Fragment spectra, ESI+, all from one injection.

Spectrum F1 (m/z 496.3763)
{(57.034,49) C3H5O+, (57.070,137) C4H9+, (60.081,207) C3H10N+, (62.060,292) C2H8NO+, (71.073,64), (71.086,93) C5H11+, (75.044,114) C3H7O2+, (85.101,43) C6H13+, (86.096,544) C5H12N+, (98.984,140) H4O4P+, (104.107,963) C5H14NO+, (125.000,281) C2H6O4P+, (184.073,999) C5H15NO4P+, (355.320,94) C22H43O3+, (453.333,87) C23H50O6P+ loss of C2H5N, (478.326,87)}
Annotation: Tentatively the lipid LPC O-17:0 (C25H54NO6P, [M+H]+). Estimated probability 0.59. Elutes at 5.7 min.

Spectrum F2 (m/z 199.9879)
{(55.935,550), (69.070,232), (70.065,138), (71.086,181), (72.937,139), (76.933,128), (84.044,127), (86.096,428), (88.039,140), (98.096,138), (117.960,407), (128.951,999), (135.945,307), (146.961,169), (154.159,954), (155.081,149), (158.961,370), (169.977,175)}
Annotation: Reads as inorganic or metal-containing ion. Estimated probability 0.80. Elutes at 6.0 min.

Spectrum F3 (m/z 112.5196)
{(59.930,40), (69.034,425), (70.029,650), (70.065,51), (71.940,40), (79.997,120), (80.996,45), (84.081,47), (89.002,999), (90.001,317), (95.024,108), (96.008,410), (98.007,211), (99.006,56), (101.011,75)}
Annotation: Formula: undetermined. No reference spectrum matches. Elutes at 6.0 min.

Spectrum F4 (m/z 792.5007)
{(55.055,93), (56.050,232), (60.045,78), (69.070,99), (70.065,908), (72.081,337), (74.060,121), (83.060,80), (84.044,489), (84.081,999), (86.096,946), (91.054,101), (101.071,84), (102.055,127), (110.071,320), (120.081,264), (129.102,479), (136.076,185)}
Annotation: Small ions: 136.076 C8H10NO+, 129.102 C6H13N2O+, 120.081 C8H10N+, 110.071 C5H8N3+, 102.055 C4H8NO2+, 101.071 C4H9N2O+, 91.054 C7H7+, 86.096 C5H12N+, 84.081 C5H10N+, 84.044 C4H6NO+, 83.060 C4H7N2+, 74.060 C3H8NO+, 72.081 C4H10N+, 70.065 C4H8N+, 69.070 C5H9+, 60.045 C2H6NO+, 56.050 C3H6N+, 55.055 C4H7+. Possible markers: 136.076 (tyrosine immonium), 120.081 (phenylalanine immonium), 110.071 (histidine immonium). Formula: undetermined. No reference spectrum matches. Elutes at 6.0 min.

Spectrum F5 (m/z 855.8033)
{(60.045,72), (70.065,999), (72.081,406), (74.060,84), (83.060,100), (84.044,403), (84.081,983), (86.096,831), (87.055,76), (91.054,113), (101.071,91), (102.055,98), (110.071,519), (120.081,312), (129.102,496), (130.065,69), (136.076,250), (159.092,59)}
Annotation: Small ions: 159.092 C10H11N2+, 136.076 C8H10NO+, 130.065 C9H8N+, 129.102 C6H13N2O+, 120.081 C8H10N+, 110.071 C5H8N3+, 102.055 C4H8NO2+, 101.071 C4H9N2O+, 91.054 C7H7+, 87.055 C3H7N2O+, 86.096 C5H12N+, 84.081 C5H10N+, 84.044 C4H6NO+, 83.060 C4H7N2+, 74.060 C3H8NO+, 72.081 C4H10N+, 70.065 C4H8N+, 60.045 C2H6NO+. Possible markers: 136.076 (tyrosine immonium), 120.081 (phenylalanine immonium), 110.071 (histidine immonium). Formula: undetermined. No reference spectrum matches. Elutes at 6.0 min.

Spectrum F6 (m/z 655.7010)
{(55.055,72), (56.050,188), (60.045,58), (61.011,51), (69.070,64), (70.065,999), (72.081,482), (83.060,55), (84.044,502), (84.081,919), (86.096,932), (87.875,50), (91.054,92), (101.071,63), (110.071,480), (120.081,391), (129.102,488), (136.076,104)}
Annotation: Small ions: 136.076 C8H10NO+, 129.102 C6H13N2O+, 120.081 C8H10N+, 110.071 C5H8N3+, 101.071 C4H9N2O+, 91.054 C7H7+, 86.096 C5H12N+, 84.081 C5H10N+, 84.044 C4H6NO+, 83.060 C4H7N2+, 72.081 C4H10N+, 70.065 C4H8N+, 69.070 C5H9+, 60.045 C2H6NO+, 56.050 C3H6N+, 55.055 C4H7+. Possible markers: 120.081 (phenylalanine immonium), 110.071 (histidine immonium), 86.096 (leucine or isoleucine immonium). Formula: undetermined. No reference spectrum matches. Elutes at 6.0 min.

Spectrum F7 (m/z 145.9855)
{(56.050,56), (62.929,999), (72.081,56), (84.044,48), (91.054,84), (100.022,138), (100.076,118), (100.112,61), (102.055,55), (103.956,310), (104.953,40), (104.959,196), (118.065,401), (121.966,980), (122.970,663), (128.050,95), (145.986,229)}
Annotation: Reads as inorganic or metal-containing ion. Estimated probability 0.80. Elutes at 6.1 min.

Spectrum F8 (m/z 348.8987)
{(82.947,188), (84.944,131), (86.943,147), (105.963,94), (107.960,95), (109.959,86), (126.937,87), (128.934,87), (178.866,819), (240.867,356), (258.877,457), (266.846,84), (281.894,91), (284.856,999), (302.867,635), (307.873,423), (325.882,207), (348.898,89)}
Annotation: Reads as inorganic or metal-containing ion. Estimated probability 0.80. Elutes at 6.1 min.

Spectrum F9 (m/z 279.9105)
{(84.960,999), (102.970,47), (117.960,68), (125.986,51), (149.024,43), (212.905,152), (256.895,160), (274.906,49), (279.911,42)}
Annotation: Reads as inorganic or metal-containing ion. Estimated probability 0.80. Elutes at 6.1 min.

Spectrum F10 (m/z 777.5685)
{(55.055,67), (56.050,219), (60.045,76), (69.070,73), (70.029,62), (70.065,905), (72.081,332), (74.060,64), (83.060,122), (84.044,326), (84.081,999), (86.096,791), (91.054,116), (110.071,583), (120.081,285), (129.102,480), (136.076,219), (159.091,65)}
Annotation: Small ions: 159.091 C10H11N2+, 136.076 C8H10NO+, 129.102 C6H13N2O+, 120.081 C8H10N+, 110.071 C5H8N3+, 91.054 C7H7+, 86.096 C5H12N+, 84.081 C5H10N+, 84.044 C4H6NO+, 83.060 C4H7N2+, 74.060 C3H8NO+, 72.081 C4H10N+, 70.065 C4H8N+, 70.029 C3H4NO+, 69.070 C5H9+, 60.045 C2H6NO+, 56.050 C3H6N+, 55.055 C4H7+. Possible markers: 136.076 (tyrosine immonium), 120.081 (phenylalanine immonium), 110.071 (histidine immonium). Formula: undetermined. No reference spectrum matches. Elutes at 6.1 min.

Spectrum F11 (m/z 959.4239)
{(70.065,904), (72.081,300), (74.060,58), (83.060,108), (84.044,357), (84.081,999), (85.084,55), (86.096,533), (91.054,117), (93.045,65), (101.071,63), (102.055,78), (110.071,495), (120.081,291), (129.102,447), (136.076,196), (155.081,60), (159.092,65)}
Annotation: Small ions: 159.092 C10H11N2+, 155.081 C7H11N2O2+, 136.076 C8H10NO+, 129.102 C6H13N2O+, 120.081 C8H10N+, 110.071 C5H8N3+, 102.055 C4H8NO2+, 101.071 C4H9N2O+, 93.045 C5H5N2+, 91.054 C7H7+, 86.096 C5H12N+, 84.081 C5H10N+, 84.044 C4H6NO+, 83.060 C4H7N2+, 74.060 C3H8NO+, 72.081 C4H10N+, 70.065 C4H8N+. Possible markers: 136.076 (tyrosine immonium), 120.081 (phenylalanine immonium), 110.071 (histidine immonium). Formula: undetermined. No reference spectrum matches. Elutes at 6.2 min.

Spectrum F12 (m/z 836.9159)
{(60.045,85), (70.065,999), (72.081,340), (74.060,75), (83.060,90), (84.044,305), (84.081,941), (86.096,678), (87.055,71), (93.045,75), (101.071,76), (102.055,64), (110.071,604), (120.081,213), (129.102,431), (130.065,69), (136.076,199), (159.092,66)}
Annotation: Small ions: 159.092 C10H11N2+, 136.076 C8H10NO+, 130.065 C9H8N+, 129.102 C6H13N2O+, 120.081 C8H10N+, 110.071 C5H8N3+, 102.055 C4H8NO2+, 101.071 C4H9N2O+, 93.045 C5H5N2+, 87.055 C3H7N2O+, 86.096 C5H12N+, 84.081 C5H10N+, 84.044 C4H6NO+, 83.060 C4H7N2+, 74.060 C3H8NO+, 72.081 C4H10N+, 70.065 C4H8N+, 60.045 C2H6NO+. Possible markers: 136.076 (tyrosine immonium), 120.081 (phenylalanine immonium), 110.071 (histidine immonium). Formula: undetermined. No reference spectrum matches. Elutes at 6.2 min.

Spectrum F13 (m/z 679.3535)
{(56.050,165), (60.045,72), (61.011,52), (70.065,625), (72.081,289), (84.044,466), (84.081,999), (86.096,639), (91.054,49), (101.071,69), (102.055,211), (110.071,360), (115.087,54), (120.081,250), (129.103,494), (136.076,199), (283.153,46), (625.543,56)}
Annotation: Small ions: 136.076 C8H10NO+, 129.103 C6H13N2O+, 120.081 C8H10N+, 115.087 C5H11N2O+, 110.071 C5H8N3+, 102.055 C4H8NO2+, 101.071 C4H9N2O+, 86.096 C5H12N+, 84.081 C5H10N+, 84.044 C4H6NO+, 72.081 C4H10N+, 70.065 C4H8N+, 60.045 C2H6NO+, 56.050 C3H6N+. Possible markers: 136.076 (tyrosine immonium), 120.081 (phenylalanine immonium), 110.071 (histidine immonium). Formula: undetermined. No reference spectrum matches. Elutes at 6.2 min.

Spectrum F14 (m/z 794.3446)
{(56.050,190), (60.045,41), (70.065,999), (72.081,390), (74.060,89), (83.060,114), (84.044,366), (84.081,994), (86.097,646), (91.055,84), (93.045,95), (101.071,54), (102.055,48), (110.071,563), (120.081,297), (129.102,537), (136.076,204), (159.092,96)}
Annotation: Small ions: 159.092 C10H11N2+, 136.076 C8H10NO+, 129.102 C6H13N2O+, 120.081 C8H10N+, 110.071 C5H8N3+, 101.071 C4H9N2O+, 93.045 C5H5N2+, 91.055 C7H7+, 86.097 C5H12N+, 84.081 C5H10N+, 84.044 C4H6NO+, 83.060 C4H7N2+, 74.060 C3H8NO+, 72.081 C4H10N+, 70.065 C4H8N+, 56.050 C3H6N+. Possible markers: 136.076 (tyrosine immonium), 120.081 (phenylalanine immonium), 110.071 (histidine immonium). Formula: undetermined. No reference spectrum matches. Elutes at 6.2 min.

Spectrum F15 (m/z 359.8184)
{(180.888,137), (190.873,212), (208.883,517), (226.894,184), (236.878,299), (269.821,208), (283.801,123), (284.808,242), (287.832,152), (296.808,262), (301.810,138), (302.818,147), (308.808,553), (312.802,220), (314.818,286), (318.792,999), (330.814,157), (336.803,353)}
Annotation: Reads as inorganic or metal-containing ion. Estimated probability 0.80. Elutes at 6.4 min.

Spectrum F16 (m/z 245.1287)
{(70.065,614) C4H8N+, (81.070,252) C6H9+, (86.096,440) C5H12N+, (91.054,253) C7H7+, (98.060,240) C5H8NO+, (105.070,217) C8H9+, (113.035,466) C4H5N2O2+, (120.081,706) C8H10N+, (133.101,226) C10H13+, (154.074,209) C7H10N2O2+•, (164.984,372), (170.914,999), (188.896,214), (188.925,547), (196.930,435), (214.940,209), (216.891,349), (245.129,642) C14H17N2O2+ (precursor)}
Annotation: Ion C14H17N2O2+, likely [M+H]+ of C14H16N2O2; structure open. Estimated probability 0.95. Elutes at 6.6 min.
Structure candidates for C14H16N2O2 [M+H]+, most likely first: cyclo(L-Phe-D-Pro), O=C1NC(Cc2ccccc2)C(=O)N2CCCC12, p=0.16; something else, p=0.84

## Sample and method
Organism or sample type: Mus musculus
Mass spectrometer: Q Exactive
Sample: health: healthy; setting: ileum; method: C8 reverse phase, positive mode, Q Exactive ddMS2; treatment: uninfected control; material: small intestine tissue; time: 12 days post infection; distance from anus: 15 cm
Dataset: Mice GIMap Small-Intestine Positive
